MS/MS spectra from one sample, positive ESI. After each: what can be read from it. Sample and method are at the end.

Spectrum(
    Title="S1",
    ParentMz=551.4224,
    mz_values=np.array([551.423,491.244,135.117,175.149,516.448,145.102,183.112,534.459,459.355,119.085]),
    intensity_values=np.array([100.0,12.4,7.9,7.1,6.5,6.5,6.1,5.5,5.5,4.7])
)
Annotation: Best ion formula, uncertain: C40H55O+. Retention 4.6 min.

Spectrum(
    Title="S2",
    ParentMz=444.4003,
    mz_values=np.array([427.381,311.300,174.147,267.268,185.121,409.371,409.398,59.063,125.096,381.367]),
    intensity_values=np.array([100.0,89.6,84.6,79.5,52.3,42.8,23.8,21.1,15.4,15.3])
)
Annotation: Best ion formula, uncertain: C26H54NO4+. This scan alone may not settle the call. Retention 4.6 min.

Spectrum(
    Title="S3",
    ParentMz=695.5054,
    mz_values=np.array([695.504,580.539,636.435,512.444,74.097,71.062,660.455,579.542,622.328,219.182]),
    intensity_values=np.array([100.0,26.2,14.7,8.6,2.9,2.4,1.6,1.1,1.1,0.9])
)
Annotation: The ion is C37H73N2NaO6P+. Retention 4.5 min.
Peak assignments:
695.504: C37H73N2NaO6P+ (precursor)
636.435: C34H64NNaO6P+ (loss of C3H9N)
74.097: C4H12N+

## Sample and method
Species named by the depositors: Homo sapiens
Clinical group: Diabetic
Method: reversed-phase LC-MS QTOF positive mode
Neuropathy: no neuropathy
Data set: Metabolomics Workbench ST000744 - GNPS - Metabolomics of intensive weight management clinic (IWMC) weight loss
